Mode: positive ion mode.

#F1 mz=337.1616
**top [50-100%]** 337.162 [C16H26NaO6+ (precursor)]
**mid [4-15%]** 273.110, 319.151 [C16H24NaO5+ (loss of H2O)]
**low [0-4%]** 81.070 [C6H9+], 86.096, 123.117 [C9H15+], 190.061 [C9H11NaO3+•], 192.101, 224.089, 238.105, 274.114, 277.141 [C14H22NaO4+ (loss of C2H4O2)], 301.139, 320.155
Result: Ion formula probably C16H26NaO6+. (p = 0.83). Retention time: 3.4 min.

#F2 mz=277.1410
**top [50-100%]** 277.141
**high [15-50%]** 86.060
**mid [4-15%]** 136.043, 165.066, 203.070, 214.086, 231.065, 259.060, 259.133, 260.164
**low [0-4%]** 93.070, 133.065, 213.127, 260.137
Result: Ion formula probably C14H22NaO4+. This ion alone may not settle the call. Retention time: 3.4 min.

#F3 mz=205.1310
**top [50-100%]** 178.120 [C9H17NNaO+ (loss of HCN)], 205.130 [C10H18N2NaO+ (precursor)]
**high [15-50%]** 132.081 [C9H10N+ (loss of CH8NNaO)], 145.101, 159.117, 177.091, 188.034
**mid [4-15%]** 105.070 [C8H9+], 131.086 [C10H11+ (loss of H7N2NaO)], 145.084, 159.080, 160.075, 178.086, 187.111
Result: Ion formula probably C10H18N2NaO+. This scan alone may not settle the call. (p = 0.83). Retention time: 3.5 min.

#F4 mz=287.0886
**top [50-100%]** 287.089 [C14H16NaO5+ (precursor)]
**high [15-50%]** 113.060 [C6H9O2+], 190.060 [C9H11NaO3+•]
**mid [4-15%]** 245.078 [C12H14NaO4+ (loss of C2H2O)]
**low [0-4%]** 69.034 [C4H5O+], 72.081, 151.073 [C7H12NaO2+], 163.073 [C8H12NaO2+], 204.102, 205.122, 209.117, 233.117, 246.082, 251.126
Result: Ion formula probably C14H16NaO5+. (p = 0.51). Retention time: 3.5 min.

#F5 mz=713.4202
**top [50-100%]** 216.123 [C10H18NO4+]
**high [15-50%]** 84.081 [C5H10N+], 123.117 [C9H15+], 159.065 [C7H11O4+], 298.201 [C16H28NO4+]
**mid [4-15%]** 81.070 [C6H9+], 102.091 [C5H12NO+], 115.039 [C5H7O3+], 166.159 [C11H20N+], 202.107 [C9H16NO4+], 217.126, 242.138 [C12H20NO4+], 285.180 [C14H25N2O4+], 713.420 [C36H61N2O12+ (precursor)]
Result: Ion formula probably C36H61N2O12+. (p = 0.67). Retention time: 3.4 min.

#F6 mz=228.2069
**top [50-100%]** 67.054 [C5H7+], 72.081 [C4H10N+], 109.101 [C8H13+], 156.138 [C9H18NO+ (loss of C3H8N2)], 183.149 [C10H19N2O+ (loss of C2H7N)], 210.121
**high [15-50%]** 95.086 [C7H11+], 110.097 [C7H12N+], 115.050, 147.117, 173.117, 192.110, 193.123, 209.117
Result: Ion formula C12H26N3O+; adduct and structure open. This scan alone may not settle the call. (p = 0.94). Retention time: 3.5 min.

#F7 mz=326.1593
**top [50-100%]** 183.065 [C9H11O4+]
**high [15-50%]** 179.081, 221.081 [C12H13O4+], 281.102 [C14H17O6+ (loss of C2H7N)]
**mid [4-15%]** 95.085 [C7H11+], 151.087, 184.071, 203.107 [C13H15O2+], 208.096 [C11H14NO3+], 231.101 [C14H15O3+ (loss of C2H9NO3)], 249.112 [C14H17O4+ (loss of C2H7NO2)], 280.129, 291.121 [C16H19O5+ (loss of H2O + NH3)], 308.122
Result: Ion formula probably C16H24NO6+. This scan alone may not settle the call. (p = 0.84). Retention time: 3.4 min.

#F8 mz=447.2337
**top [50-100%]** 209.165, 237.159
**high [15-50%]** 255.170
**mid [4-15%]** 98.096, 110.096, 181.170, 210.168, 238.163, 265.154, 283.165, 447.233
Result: Small ions: 110.096 C7H12N+. Retention time: 3.5 min.

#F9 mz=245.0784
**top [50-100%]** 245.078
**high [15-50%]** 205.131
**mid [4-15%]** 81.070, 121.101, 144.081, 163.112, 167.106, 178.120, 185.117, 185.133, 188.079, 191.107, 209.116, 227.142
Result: Ion formula probably C12H14NaO4+. Retention time: 3.5 min.

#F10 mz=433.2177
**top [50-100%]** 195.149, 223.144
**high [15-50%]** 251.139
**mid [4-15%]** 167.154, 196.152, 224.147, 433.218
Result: Small ions: 167.154 C10H19N2+. Ranked ion formulas (unconfirmed): C20H37N2O4S2+, score 0.10. Retention time: 3.4 min.

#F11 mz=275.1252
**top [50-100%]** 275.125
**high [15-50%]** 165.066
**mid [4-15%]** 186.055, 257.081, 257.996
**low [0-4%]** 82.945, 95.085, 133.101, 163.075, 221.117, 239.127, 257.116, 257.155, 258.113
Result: Ion formula C14H20NaO4+; adduct and structure open. This ion alone may not settle the call. Retention time: 3.5 min.

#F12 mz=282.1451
**top [50-100%]** 163.050 [C8H7N2O2+], 219.113 [C12H15N2O2+ (loss of CH5NO2)]
**high [15-50%]** 183.065 [C9H11O4+ (loss of C4H9N3)]
**mid [4-15%]** 69.070 [C5H9+], 123.080 [C8H11O+], 139.039 [C7H7O3+], 151.050 [C7H7N2O2+], 184.069, 203.070 [C12H11O3+ (loss of CH9N3O)], 220.116, 221.129 [C12H17N2O2+ (loss of CH3NO2)], 235.096, 245.153, 265.114
Result: Ion formula probably C13H20N3O4+. This scan alone may not settle the call. (p = 0.74). Retention time: 3.5 min.

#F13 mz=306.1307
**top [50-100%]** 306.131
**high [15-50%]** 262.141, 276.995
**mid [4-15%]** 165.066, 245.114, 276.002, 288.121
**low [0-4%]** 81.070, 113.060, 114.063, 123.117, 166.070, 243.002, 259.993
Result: Ion formula probably C14H21NNaO5+. Retention time: 3.4 min.

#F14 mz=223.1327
**top [50-100%]** 181.086 [C10H13O3+ (loss of C3H6)]
**mid [4-15%]** 93.070 [C7H9+], 111.044 [C6H7O2+], 135.080 [C9H11O+ (loss of C4H8O2)], 135.117 [C10H15+ (loss of C3H4O3)], 137.096 [C9H13O+ (loss of C4H6O2)], 159.117 [C12H15+ (loss of CH2O2 + H2O)], 177.091 [C11H13O2+ (loss of C2H6O)], 177.127 [C12H17O+ (loss of CH2O2)], 178.086, 182.089, 205.086, 205.121 [C13H17O2+ (loss of H2O)], 223.131 [C13H19O3+ (precursor)]
Result: Ion C13H19O3+, likely [M+H]+ of C13H18O3; structure open. (p = 0.84). Retention time: 3.4 min.

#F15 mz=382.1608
**top [50-100%]** 235.108 [C12H15N2O3+]
**high [15-50%]** 69.070 [C5H9+], 139.050 [C6H7N2O2+], 207.113 [C11H15N2O2+]
**mid [4-15%]** 165.066 [C8H9N2O2+], 236.111
Result: Ion formula probably C17H24N3O7+. (p = 0.69). Retention time: 3.5 min.

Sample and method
Organism or sample type: Alternaria
MS platform: Q Exactive
Study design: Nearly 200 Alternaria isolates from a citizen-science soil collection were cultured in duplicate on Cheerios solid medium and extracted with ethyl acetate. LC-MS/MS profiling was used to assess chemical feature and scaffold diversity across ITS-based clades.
Sample: method: C18 reverse phase, positive ESI, Q Exactive; material: fungal culture extract; time: 3 weeks; extract: ethyl acetate
Project: Chemical and Genetic Fungal Diversity
